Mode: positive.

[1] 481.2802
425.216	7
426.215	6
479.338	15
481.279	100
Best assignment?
Tentative composition C32H37N2O2+. This scan alone may not settle the call. RT 8.3 min.

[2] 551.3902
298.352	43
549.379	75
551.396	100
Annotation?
Tentative composition C30H56NaO7+. This scan alone may not settle the call. RT 9.2 min.

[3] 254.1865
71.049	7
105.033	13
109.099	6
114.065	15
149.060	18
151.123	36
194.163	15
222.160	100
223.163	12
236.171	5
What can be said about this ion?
Ion C13H24N3O2+, likely [M+H]+ of C13H23N3O2; structure open. (p = 0.77). RT 3.9 min.
Peak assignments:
- 71.049 = C4H7O+
- 105.033 = C7H5O+
- 114.065 = C4H8N3O+
- 151.123 = C9H15N2+
- 222.160 = C12H20N3O+ loss of CH4O

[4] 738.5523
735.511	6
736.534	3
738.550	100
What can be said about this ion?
The ion is C40H77NNaO9+. This ion alone may not settle the call. RT 9.8 min.

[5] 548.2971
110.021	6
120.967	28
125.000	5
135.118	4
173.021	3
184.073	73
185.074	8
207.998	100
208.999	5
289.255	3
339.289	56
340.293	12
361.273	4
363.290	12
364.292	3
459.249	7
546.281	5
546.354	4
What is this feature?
Tentatively the lipid LPS 20:3 (C26H46NO9P, [M+H]+). This scan alone may not settle the call. (p = 0.52). RT 6.5 min.
Peak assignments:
- 125.000 = C2H6O4P+
- 135.118 = C10H15+
- 184.073 = C5H15NO4P+
- 339.289 = C21H39O3+
- 363.290 = C23H39O3+
- 459.249 = C23H40O7P+ loss of C3H7NO2

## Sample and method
Organism: Homo sapiens
MS platform: maXis
Preparation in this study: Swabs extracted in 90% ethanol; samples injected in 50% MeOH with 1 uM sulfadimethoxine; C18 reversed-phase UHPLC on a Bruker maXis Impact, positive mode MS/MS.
Treatment: before probiotic supplement
Clinical group: pregnant
Method: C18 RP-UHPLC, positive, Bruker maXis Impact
Material: vaginal swab
Data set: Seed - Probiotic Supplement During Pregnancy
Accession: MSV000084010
